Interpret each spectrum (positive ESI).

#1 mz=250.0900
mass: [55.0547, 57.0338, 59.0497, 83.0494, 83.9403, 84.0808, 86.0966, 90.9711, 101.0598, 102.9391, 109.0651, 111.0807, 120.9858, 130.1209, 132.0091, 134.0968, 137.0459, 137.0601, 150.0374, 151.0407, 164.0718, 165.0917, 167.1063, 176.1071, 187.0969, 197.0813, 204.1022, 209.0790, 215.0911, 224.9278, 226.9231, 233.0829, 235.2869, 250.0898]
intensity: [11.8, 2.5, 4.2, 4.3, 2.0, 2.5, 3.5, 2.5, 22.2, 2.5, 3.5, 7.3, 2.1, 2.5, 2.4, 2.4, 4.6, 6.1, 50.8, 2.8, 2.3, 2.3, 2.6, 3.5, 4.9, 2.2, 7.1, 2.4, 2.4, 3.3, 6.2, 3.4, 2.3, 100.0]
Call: Tentative composition C13H16NO2S+. Observed at 1.4 min.
Assigned peaks: 250.0898 C13H16NO2S+ (precursor); 204.1022 C12H14NO2+ (CH2S lost); 176.1071 C11H14NO+ (C2H2OS lost); 165.0917 C10H13O2+ (C3H3NS lost); 164.0718 C9H10NO2+ (C4H6S lost); 150.0374 C8H8NS+ (C5H8O2 lost); 137.0601 C8H9O2+ (C5H7NS lost); 134.0968 C9H12N+ (C4H4O2S lost); 111.0807 C7H11O+ (C6H5NOS lost); 109.0651 C7H9O+ (C6H7NOS lost); 101.0598 C5H9O2+ (C8H7NS lost); 86.0966 C5H12N+ (C8H4O2S lost); 84.0808 C5H10N+ (C8H6O2S lost); 83.0494 C5H7O+ (C8H9NOS lost); 59.0497 C3H7O+ (C10H9NOS lost); 57.0338 C3H5O+ (C10H11NOS lost); 55.0547 C4H7+ (C9H9NO2S lost)

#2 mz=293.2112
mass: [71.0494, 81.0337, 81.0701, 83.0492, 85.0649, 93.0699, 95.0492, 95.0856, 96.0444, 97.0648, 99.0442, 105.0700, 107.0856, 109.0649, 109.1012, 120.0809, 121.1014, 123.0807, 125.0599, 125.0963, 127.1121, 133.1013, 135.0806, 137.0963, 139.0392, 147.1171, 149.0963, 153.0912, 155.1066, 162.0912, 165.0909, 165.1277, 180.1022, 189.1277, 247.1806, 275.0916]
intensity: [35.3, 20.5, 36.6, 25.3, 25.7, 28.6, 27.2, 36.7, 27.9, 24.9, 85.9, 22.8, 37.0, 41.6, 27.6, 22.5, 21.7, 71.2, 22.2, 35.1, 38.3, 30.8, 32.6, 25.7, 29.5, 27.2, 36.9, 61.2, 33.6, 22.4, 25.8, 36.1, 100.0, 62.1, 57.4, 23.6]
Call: By mass alone: 165.1277 C11H17O+, 147.1171 C11H15+, 133.1013 C10H13+, 127.1121 C8H15O+, 125.0963 C8H13O+, 123.0807 C8H11O+, 121.1014 C9H13+, 109.1012 C8H13+, 107.0856 C8H11+, 105.0700 C8H9+, 95.0856 C7H11+, 93.0699 C7H9+, 81.0701 C6H9+, 81.0337 C5H5O+, 71.0494 C4H7O+. Observed at 2.7 min.

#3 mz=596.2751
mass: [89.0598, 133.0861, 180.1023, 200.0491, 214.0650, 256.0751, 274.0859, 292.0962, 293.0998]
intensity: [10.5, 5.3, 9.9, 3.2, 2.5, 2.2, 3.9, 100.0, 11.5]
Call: By mass alone: 89.0598 C4H9O2+. Tentative formulas, best first: C26H46NO12S+ 0.09. Observed at 3.2 min.

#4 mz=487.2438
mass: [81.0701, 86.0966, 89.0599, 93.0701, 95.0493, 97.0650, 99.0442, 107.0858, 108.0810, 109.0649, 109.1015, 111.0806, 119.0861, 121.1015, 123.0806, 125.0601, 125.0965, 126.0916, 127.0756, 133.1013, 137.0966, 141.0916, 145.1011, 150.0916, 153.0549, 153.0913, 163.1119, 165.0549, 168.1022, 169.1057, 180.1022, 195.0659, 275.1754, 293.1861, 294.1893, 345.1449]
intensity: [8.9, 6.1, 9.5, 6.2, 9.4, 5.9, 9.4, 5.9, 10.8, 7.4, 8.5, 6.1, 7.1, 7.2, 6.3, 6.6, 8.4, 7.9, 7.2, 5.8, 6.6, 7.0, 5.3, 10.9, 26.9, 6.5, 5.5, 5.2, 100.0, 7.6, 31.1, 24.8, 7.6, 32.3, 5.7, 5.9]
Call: By mass alone: 153.0549 C8H9O3+, 150.0916 C9H12NO+, 145.1011 C11H13+, 141.0916 C8H13O2+, 137.0966 C9H13O+, 133.1013 C10H13+, 126.0916 C7H12NO+, 125.0965 C8H13O+, 125.0601 C7H9O2+, 121.1015 C9H13+, 119.0861 C9H11+, 109.1015 C8H13+, 108.0810 C7H10N+, 107.0858 C8H11+, 93.0701 C7H9+, 89.0599 C4H9O2+, 86.0966 C5H12N+, 81.0701 C6H9+. Tentative formulas, best first: C26H35N2O7+ 0.31. Observed at 3.6 min.

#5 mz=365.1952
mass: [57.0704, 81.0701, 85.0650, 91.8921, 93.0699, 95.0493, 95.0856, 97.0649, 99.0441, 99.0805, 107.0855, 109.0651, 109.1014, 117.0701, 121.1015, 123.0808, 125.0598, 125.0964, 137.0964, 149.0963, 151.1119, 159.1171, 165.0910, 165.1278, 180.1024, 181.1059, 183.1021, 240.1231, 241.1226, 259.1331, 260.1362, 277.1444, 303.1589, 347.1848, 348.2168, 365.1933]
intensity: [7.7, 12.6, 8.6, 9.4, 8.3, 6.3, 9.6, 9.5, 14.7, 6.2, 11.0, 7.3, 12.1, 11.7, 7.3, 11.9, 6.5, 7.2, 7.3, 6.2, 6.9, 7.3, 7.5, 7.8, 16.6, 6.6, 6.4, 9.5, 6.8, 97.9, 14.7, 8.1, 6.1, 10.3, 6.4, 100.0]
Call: Losses from the precursor: H2O to 347.1848. By mass alone: 165.1278 C11H17O+, 159.1171 C12H15+, 137.0964 C9H13O+, 125.0964 C8H13O+, 123.0808 C8H11O+, 121.1015 C9H13+, 117.0701 C9H9+, 109.1014 C8H13+, 109.0651 C7H9O+, 107.0855 C8H11+, 95.0856 C7H11+, 93.0699 C7H9+, 85.0650 C5H9O+, 81.0701 C6H9+, 57.0704 C4H9+. Observed at 3.7 min.

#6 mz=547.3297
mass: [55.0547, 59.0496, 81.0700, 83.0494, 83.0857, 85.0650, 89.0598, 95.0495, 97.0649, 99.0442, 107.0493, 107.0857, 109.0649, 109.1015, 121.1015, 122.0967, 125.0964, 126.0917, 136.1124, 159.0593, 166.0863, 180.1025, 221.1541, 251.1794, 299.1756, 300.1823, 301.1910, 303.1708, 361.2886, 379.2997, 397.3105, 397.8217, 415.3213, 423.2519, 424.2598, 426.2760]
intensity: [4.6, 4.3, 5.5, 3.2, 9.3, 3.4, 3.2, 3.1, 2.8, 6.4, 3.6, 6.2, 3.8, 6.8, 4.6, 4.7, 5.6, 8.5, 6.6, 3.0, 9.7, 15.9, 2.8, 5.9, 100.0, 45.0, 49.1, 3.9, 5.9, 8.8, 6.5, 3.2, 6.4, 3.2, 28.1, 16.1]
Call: Tentative composition C32H43N4O4+. Observed at 3.7 min.
Assigned peaks: 426.2760 C25H36N3O3+ (C7H7NO lost); 424.2598 C25H34N3O3+ (C7H9NO lost); 379.2997 C27H39O+ (C5H4N4O3 lost); 361.2886 C27H37+ (C5H6N4O4 lost); 301.1910 C18H25N2O2+; 300.1823 C18H24N2O2+•; 299.1756 C18H23N2O2+; 251.1794 C19H23+; 180.1025 C10H14NO2+; 166.0863 C9H12NO2+; 136.1124 C9H14N+; 126.0917 C7H12NO+; 125.0964 C8H13O+; 122.0967 C8H12N+; 121.1015 C9H13+; 109.1015 C8H13+; 107.0857 C8H11+; 99.0442 C5H7O2+; 83.0857 C6H11+; 81.0700 C6H9+; 59.0496 C3H7O+; 55.0547 C4H7+

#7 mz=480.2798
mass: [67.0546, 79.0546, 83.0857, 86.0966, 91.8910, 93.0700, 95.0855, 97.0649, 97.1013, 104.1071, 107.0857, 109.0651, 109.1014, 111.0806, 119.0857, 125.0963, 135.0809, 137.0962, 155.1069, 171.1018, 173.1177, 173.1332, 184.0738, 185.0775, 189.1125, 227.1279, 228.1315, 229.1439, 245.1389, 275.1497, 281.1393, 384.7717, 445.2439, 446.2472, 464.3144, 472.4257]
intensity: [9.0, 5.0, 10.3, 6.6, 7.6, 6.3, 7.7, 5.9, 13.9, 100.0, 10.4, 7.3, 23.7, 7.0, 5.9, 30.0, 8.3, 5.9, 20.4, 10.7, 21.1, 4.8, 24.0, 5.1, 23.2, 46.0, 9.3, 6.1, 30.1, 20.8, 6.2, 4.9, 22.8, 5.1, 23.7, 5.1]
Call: Losses from the precursor: H2O + NH3 to 445.2439. Tentative formulas, best first: C22H42NO10+ 0.66. If C22H42NO10+: fragment formulas: 445.2439 C22H37O9+, 275.1497 C13H23O6+, 245.1389 C12H21O5+, 229.1439 C12H21O4+, 227.1279 C12H19O4+, 189.1125 C9H17O4+, 173.1332 C13H17+, 173.1177 C9H17O3+, 171.1018 C9H15O3+, 155.1069 C9H15O2+, 137.0962 C9H13O+, 135.0809 C9H11O+, 125.0963 C8H13O+, 119.0857 C9H11+, 111.0806 C7H11O+, 109.1014 C8H13+, 109.0651 C7H9O+, 107.0857 C8H11+, 97.1013 C7H13+, 97.0649 C6H9O+, 95.0855 C7H11+, 93.0700 C7H9+, 83.0857 C6H11+, 79.0546 C6H7+, 67.0546 C5H7+. Observed at 3.8 min.

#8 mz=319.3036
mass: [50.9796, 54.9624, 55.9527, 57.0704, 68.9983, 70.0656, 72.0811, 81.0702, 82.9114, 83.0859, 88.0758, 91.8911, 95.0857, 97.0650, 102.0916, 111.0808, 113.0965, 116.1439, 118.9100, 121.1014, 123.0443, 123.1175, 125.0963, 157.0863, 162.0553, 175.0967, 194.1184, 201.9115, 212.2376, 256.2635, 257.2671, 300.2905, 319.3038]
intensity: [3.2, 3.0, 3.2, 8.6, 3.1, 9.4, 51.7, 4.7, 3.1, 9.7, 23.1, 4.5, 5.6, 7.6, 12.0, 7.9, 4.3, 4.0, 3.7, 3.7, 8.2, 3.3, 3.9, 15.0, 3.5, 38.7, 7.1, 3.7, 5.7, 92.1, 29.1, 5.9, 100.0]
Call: Ion formula C18H40NO3+; adduct and structure open. The selected precursor is its M+1 isotope peak. Observed at 4.4 min.

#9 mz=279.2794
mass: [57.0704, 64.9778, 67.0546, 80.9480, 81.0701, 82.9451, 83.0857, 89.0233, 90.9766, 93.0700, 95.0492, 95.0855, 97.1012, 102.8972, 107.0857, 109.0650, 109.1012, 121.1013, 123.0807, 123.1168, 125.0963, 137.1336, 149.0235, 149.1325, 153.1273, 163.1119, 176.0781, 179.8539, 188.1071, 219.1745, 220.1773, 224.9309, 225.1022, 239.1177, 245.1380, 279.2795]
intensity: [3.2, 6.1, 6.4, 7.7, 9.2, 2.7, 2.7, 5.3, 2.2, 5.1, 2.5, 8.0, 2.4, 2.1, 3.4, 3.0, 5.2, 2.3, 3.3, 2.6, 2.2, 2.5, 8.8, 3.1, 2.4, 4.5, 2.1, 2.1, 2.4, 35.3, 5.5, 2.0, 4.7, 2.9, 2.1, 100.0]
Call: By mass alone: 149.1325 C11H17+, 137.1336 C10H17+, 123.1168 C9H15+, 121.1013 C9H13+, 109.1012 C8H13+, 107.0857 C8H11+, 97.1012 C7H13+, 95.0855 C7H11+, 93.0700 C7H9+, 83.0857 C6H11+, 81.0701 C6H9+, 67.0546 C5H7+, 57.0704 C4H9+. Observed at 5.3 min.

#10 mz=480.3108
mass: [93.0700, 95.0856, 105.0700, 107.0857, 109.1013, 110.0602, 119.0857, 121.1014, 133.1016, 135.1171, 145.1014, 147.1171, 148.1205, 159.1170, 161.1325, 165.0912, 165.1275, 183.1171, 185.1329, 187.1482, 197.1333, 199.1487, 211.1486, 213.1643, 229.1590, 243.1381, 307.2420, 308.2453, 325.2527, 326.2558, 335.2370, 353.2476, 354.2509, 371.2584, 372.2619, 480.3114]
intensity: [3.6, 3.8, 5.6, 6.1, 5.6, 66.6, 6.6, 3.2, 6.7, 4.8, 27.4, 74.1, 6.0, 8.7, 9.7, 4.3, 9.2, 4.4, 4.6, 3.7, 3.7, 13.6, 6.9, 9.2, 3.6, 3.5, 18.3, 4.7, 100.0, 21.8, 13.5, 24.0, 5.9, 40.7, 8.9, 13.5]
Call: Likely formula C30H41NO4 ([M+H]+, ion C30H42NO4+). Observed at 5.4 min.
Assigned peaks: 480.3114 C30H42NO4+ (precursor); 371.2584 C24H35O3+ (C6H7NO lost); 353.2476 C24H33O2+ (C6H9NO2 lost); 335.2370 C24H31O+ (C6H11NO3 lost); 325.2527 C23H33O+ (C7H9NO3 lost); 307.2420 C23H31+ (C7H11NO4 lost); 213.1643 C16H21+; 211.1486 C16H19+; 199.1487 C15H19+; 185.1329 C14H17+; 183.1171 C14H15+; 165.1275 C11H17O+; 165.0912 C10H13O2+; 161.1325 C12H17+; 159.1170 C12H15+; 147.1171 C11H15+; 145.1014 C11H13+; 135.1171 C10H15+; 133.1016 C10H13+; 119.0857 C9H11+; 110.0602 C6H8NO+; 109.1013 C8H13+; 107.0857 C8H11+; 105.0700 C8H9+
Ranked candidates for C30H41NO4 [M+H]+: CC(CCC(=O)Nc1ccc(O)cc1)C1CCC2C3CCC4CC(=O)CCC4(C)C3CC(=O)C12C (in silico): 0.09; CC(CCC(=O)Nc1ccccc1O)C1CCC2C3CCC4CC(=O)CCC4(C)C3CC(=O)C12C (in silico): 0.06; other: 0.85

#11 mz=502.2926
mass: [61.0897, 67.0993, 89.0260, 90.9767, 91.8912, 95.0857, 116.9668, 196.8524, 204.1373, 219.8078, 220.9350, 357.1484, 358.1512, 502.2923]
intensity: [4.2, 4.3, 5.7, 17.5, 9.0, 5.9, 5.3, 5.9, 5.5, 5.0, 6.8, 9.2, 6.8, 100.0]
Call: Tentative composition C30H41NNaO4+. This ion alone may not settle the call. Observed at 5.4 min.

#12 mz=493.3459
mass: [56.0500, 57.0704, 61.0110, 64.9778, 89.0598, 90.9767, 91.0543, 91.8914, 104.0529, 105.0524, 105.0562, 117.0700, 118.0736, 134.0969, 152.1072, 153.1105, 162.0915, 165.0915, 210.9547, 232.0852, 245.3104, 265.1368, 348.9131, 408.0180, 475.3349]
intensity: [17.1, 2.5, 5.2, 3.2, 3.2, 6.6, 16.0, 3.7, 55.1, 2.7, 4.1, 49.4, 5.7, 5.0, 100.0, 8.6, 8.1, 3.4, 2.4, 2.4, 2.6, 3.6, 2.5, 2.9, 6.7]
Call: By mass alone: 117.0700 C9H9+, 91.0543 C7H7+, 56.0500 C3H6N+. Commonly read as 91.0543 (benzyl or tropylium), though other structures fit. Tentative formulas, best first: C28H49N2O3S+ 0.41. Observed at 6.4 min.

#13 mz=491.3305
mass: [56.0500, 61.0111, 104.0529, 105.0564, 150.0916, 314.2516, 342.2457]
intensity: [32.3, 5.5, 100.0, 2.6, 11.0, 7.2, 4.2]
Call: By mass alone: 56.0500 C3H6N+. Tentative formulas, best first: C28H47N2O3S+ 0.19. Observed at 6.7 min.

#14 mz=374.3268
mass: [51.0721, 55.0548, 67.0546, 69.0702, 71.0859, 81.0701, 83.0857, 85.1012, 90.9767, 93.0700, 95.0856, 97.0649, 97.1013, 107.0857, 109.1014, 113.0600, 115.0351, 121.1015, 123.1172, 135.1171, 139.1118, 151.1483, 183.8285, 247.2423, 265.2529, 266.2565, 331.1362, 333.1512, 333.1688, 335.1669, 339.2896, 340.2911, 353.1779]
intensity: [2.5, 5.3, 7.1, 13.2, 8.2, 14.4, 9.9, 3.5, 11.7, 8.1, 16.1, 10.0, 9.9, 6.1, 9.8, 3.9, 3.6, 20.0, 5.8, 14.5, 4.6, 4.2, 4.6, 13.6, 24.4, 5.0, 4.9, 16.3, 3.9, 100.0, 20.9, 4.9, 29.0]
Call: Ion formula C21H44NO4+; adduct and structure open. Some main peaks are unassigned, so the spectrum may be mixed. Observed at 6.7 min.

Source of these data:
Source: Homo sapiens
MS platform: Q Exactive
Study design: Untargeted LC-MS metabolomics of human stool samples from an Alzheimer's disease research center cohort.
Sample: material: stool
Study: U19 Stanford ADRC Samples
